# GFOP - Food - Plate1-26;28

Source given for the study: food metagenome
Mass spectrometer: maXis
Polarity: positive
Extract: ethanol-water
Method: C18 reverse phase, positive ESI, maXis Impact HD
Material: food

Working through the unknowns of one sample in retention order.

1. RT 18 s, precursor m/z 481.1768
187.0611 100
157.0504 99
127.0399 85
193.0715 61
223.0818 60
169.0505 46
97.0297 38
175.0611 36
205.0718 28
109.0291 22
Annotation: Small ions: 127.0399 C6H7O3+, 109.0291 C6H5O2+, 97.0297 C5H5O2+.

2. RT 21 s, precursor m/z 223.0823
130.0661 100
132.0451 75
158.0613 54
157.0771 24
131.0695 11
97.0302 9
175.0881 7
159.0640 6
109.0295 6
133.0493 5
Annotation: The ion is C8H15O7+. A better scan would help confirm this. Some main peaks are unassigned, so the spectrum may be mixed.

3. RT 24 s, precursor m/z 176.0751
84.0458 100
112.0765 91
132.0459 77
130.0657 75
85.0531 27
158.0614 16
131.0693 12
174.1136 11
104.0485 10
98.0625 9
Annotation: Small ions: 112.0765 C6H10NO+.

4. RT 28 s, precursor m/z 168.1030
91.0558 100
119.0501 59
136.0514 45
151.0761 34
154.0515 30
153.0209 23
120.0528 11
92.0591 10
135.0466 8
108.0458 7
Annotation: Ion formula probably C9H14NO2+. May be an in-source fragment.
Peaks: m/z 151.0761 C9H11O2+ | m/z 119.0501 C8H7O+ | m/z 108.0458 C6H6NO+ | m/z 91.0558 C7H7+

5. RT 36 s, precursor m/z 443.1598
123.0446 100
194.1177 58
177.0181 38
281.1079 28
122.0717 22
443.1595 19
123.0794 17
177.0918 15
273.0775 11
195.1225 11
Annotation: Neutral losses: C6H10O5 to 281.1079. Small ions: 122.0717 C6H8N3+.

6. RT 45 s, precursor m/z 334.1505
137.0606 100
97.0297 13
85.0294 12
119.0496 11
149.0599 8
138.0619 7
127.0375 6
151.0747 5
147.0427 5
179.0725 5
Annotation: Likely 2-Hydroxy-4-(2-hydroxyethyl)phenyl-beta-D-glucopyranoside, OCCc1ccc(OC2OC(CO)C(O)C(O)C2O)c(O)c1 or a close isomer (C14H20O8, [M+NH4]+). Class: Organooxygen compounds.
Ranked candidates for C14H20O8 [M+NH4]+: 2-Hydroxy-4-(2-hydroxyethyl)phenyl-beta-D-glucopyranoside, OCCc1ccc(OC2OC(CO)C(O)C(O)C2O)c(O)c1 11% | Hydroxytyrosol 1-O-glucoside, OCC1OC(OCCc2ccc(O)c(O)c2)C(O)C(O)C1O 8% | Cimidahurinine, OCCc1ccc(O)c(OC2OC(CO)C(O)C(O)C2O)c1 5% | none of these 76%
Peaks: m/z 149.0599 C9H9O2+ | m/z 137.0606 C8H9O2+ | m/z 119.0496 C8H7O+ | m/z 97.0297 C5H5O2+ | m/z 85.0294 C4H5O2+

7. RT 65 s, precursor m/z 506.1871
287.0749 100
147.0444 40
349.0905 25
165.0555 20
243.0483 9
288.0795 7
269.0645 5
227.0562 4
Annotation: The ion is C21H32NO13+. Another ion of the same compound would help confirm this.

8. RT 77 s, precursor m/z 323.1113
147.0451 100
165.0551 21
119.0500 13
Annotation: No annotation.

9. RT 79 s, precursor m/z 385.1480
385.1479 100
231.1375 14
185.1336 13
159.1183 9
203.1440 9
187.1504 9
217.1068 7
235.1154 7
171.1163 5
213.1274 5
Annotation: Small ions: 159.1183 C12H15+.

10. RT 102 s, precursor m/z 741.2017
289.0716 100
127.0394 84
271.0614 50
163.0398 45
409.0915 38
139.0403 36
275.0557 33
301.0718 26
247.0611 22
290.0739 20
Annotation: Ion C36H37O17+, likely [M+H]+ of C36H36O17; structure open. Class: Flavonoids.
Ranked candidates for C36H36O17 [M+H]+: 7-O-Glucopyranosylcatechin-(4alpha->8)-catechin, OCC1OC(Oc2cc(O)c3c(c2)OC(c2ccc(O)c(O)c2)C(O)C3c2c(O)cc(O)c3c2OC(c2ccc(O)c(O)c2)C(O)C3)C(O)C(O)C1O 6% | OCC1OC(OC2C(c3ccc(O)c(O)c3)Oc3cc(O)cc(O)c3C2c2c(O)cc(O)c3c2OC(c2ccc(O)c(O)c2)C(O)C3)C(O)C(O)C1O 5% | none of these 89%
Peaks: m/z 301.0718 C16H13O6+ | m/z 289.0716 C15H13O6+ | m/z 275.0557 C14H11O6+ | m/z 271.0614 C15H11O5+ | m/z 247.0611 C13H11O5+ | m/z 163.0398 C9H7O3+ | m/z 139.0403 C7H7O3+ | m/z 127.0394 C6H7O3+

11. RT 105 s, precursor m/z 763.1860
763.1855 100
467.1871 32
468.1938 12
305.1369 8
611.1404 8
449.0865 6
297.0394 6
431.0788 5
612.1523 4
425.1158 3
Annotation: Ion formula probably C36H36NaO17+. Class: Flavonoids.
Ranked candidates for C36H36O17 [M+Na]+: 6-Glucopyranosylprocyanidin B1, OCC1OC(c2c(O)cc3c(c2O)C(c2c(O)cc(O)c4c2OC(c2ccc(O)c(O)c2)C(O)C4)C(O)C(c2ccc(O)c(O)c2)O3)C(O)C(O)C1O 11% | 8-Glucopyranosylprocyanidin B2, OCC1OC(c2c(O)cc(O)c3c2OC(c2ccc(O)c(O)c2)C(O)C3c2c(O)cc(O)c3c2OC(c2ccc(O)c(O)c2)C(O)C3)C(O)C(O)C1O 4% | none of these 85%
Peaks: m/z 763.1855 C36H36NaO17+ (precursor) | m/z 612.1523 C30H28O14+• | m/z 449.0865 C22H18NaO9+ | m/z 431.0788 C24H15O8+ | m/z 305.1369 C15H22NaO5+ | m/z 297.0394 C14H10NaO6+

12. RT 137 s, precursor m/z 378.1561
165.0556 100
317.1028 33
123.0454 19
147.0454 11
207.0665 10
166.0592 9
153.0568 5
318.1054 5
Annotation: Ion formula probably C19H24NO7+.
Ranked candidates for C19H20O7 [M+NH4]+: Pyranochromene, CC1CC(O)Oc2cc(O)c3c(c21)OC(c1ccc(O)c(O)c1)C(O)C3 12% | none of these 88%
Peaks: m/z 317.1028 C17H17O6+ | m/z 207.0665 C11H11O4+ | m/z 165.0556 C9H9O3+ | m/z 147.0454 C9H7O2+ | m/z 123.0454 C7H7O2+

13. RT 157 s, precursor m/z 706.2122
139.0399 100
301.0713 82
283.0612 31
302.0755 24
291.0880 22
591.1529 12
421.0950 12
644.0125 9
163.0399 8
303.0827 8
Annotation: Ion formula probably C36H36NO14+.
Peaks: m/z 591.1529 C31H27O12+ | m/z 421.0950 C23H17O8+ | m/z 301.0713 C16H13O6+ | m/z 291.0880 C15H15O6+ | m/z 283.0612 C16H11O5+ | m/z 163.0399 C9H7O3+ | m/z 139.0399 C7H7O3+

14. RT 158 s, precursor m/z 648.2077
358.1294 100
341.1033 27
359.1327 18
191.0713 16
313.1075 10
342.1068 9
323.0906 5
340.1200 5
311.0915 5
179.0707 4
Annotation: Ion C34H34NO12+, likely [M+H]+ of C34H33NO12; structure open.
Peaks: m/z 358.1294 C19H20NO6+ | m/z 341.1033 C19H17O6+ | m/z 340.1200 C19H18NO5+ | m/z 313.1075 C18H17O5+ | m/z 191.0713 C11H11O3+ | m/z 179.0707 C10H11O3+

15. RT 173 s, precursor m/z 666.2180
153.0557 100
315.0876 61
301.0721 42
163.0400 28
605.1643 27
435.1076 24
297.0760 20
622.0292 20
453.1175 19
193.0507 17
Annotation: Small ions: 153.0557 C8H9O3+. Ranked ion formulas (unconfirmed): C32H37NNaO13+ (score 0.11, explains 88%).

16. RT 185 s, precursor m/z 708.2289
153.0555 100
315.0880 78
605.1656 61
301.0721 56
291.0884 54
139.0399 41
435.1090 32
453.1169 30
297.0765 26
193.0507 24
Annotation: Small ions: 153.0555 C8H9O3+, 139.0399 C7H7O3+.

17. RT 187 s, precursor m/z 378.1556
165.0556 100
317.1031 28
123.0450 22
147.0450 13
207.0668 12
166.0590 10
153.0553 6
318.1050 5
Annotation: Ion formula probably C19H24NO7+.
Peaks: m/z 317.1031 C17H17O6+ | m/z 207.0668 C11H11O4+ | m/z 165.0556 C9H9O3+ | m/z 153.0553 C8H9O3+ | m/z 147.0450 C9H7O2+ | m/z 123.0450 C7H7O2+

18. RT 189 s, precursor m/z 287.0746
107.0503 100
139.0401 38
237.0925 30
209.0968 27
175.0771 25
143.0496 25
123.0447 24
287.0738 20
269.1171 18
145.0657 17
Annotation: Ranked ion formulas (unconfirmed): C16H15O3S+ (score 0.52, explains 65%). Top candidate: [M+H]+ of C16H14O3S. If C16H15O3S+: assigned ions: 237.0925 C16H13O2+, 209.0968 C15H13O+, 175.0771 C11H11O2+, 145.0657 C10H9O+, 143.0496 C10H7O+, 139.0401 C7H7O3+, 123.0447 C7H7O2+, 107.0503 C7H7O+.

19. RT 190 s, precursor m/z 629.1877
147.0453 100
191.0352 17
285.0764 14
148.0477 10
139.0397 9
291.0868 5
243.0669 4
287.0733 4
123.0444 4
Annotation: Ion formula probably C31H33O14+.
Peaks: m/z 291.0868 C15H15O6+ | m/z 287.0733 C19H11O3+ | m/z 285.0764 C16H13O5+ | m/z 243.0669 C14H11O4+ | m/z 191.0352 C10H7O4+ | m/z 147.0453 C9H7O2+ | m/z 139.0397 C7H7O3+ | m/z 123.0444 C7H7O2+

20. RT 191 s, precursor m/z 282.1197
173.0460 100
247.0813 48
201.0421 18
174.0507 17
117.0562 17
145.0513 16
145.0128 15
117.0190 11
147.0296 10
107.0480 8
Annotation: Small ions: 117.0562 C5H9O3+.

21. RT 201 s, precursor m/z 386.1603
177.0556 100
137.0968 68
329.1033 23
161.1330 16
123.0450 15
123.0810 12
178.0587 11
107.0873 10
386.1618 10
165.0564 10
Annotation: Small ions: 161.1330 C12H17+, 123.0450 C7H7O2+.

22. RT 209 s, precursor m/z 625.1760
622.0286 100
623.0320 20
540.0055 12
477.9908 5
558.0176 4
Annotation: The ion is C28H33O16+. Some main peaks are unassigned, so the spectrum may be mixed.

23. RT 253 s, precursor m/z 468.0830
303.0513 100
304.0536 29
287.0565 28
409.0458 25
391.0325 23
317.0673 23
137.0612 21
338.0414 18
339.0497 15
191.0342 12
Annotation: Small ions: 137.0612 C8H9O2+.

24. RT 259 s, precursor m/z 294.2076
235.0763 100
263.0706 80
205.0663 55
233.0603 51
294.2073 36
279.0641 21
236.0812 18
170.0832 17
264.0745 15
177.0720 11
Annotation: Ion formula probably C17H28NO3+. Some main peaks are unassigned, so the spectrum may be mixed.

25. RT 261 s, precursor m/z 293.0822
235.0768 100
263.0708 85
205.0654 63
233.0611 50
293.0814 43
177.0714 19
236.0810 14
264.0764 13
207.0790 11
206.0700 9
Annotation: Ion C18H13O4+, likely [M+H]+ of C18H12O4; structure open.
Peaks: m/z 293.0814 C18H13O4+ (precursor) | m/z 263.0708 C17H11O3+ | m/z 235.0768 C16H11O2+ | m/z 233.0611 C16H9O2+ | m/z 205.0654 C15H9O+ | m/z 177.0714 C14H9+

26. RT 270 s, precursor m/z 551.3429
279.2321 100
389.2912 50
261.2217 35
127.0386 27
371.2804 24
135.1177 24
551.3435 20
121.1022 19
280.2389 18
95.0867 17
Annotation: Neutral losses: C6H10O5 to 389.2912, C6H12O6 to 371.2804. Small ions: 135.1177 C10H15+, 121.1022 C9H13+, 95.0867 C7H11+.

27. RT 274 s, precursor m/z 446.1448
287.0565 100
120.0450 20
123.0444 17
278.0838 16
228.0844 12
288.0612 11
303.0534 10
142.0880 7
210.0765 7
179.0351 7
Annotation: Small ions: 142.0880 C7H12NO2+.

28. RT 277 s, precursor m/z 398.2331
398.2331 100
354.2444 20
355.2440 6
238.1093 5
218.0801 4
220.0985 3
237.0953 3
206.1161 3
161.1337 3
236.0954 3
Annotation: Neutral losses: CO2 to 354.2444. Small ions: 161.1337 C12H17+.

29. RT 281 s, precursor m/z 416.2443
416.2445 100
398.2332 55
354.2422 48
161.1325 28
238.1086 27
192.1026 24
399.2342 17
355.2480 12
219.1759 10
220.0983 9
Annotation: Unknown.

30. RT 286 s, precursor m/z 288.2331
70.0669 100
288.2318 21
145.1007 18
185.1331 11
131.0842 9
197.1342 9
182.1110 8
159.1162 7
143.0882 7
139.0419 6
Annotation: Ion formula probably C19H30NO+.

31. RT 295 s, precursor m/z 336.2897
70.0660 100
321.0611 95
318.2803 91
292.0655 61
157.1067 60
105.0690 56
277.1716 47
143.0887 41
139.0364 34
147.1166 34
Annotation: Ion C21H38NO2+, likely [M+H]+ of C21H37NO2; structure open.

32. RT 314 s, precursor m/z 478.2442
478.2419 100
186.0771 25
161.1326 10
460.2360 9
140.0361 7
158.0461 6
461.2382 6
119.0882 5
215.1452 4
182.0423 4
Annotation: Neutral losses: H2O to 460.2360.

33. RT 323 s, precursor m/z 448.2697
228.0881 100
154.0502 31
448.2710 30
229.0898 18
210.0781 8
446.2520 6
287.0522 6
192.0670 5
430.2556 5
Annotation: Ion formula probably C25H38NO6+.
Peaks: m/z 448.2710 C25H38NO6+ (precursor) | m/z 228.0881 C10H14NO5+ | m/z 210.0781 C10H12NO4+ | m/z 192.0670 C10H10NO3+ | m/z 154.0502 C7H8NO3+

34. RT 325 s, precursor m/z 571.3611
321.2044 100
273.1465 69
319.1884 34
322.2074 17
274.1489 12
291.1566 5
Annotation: Ranked ion formulas (unconfirmed): C30H55N2O4S2+ (score 0.23, explains 97%).
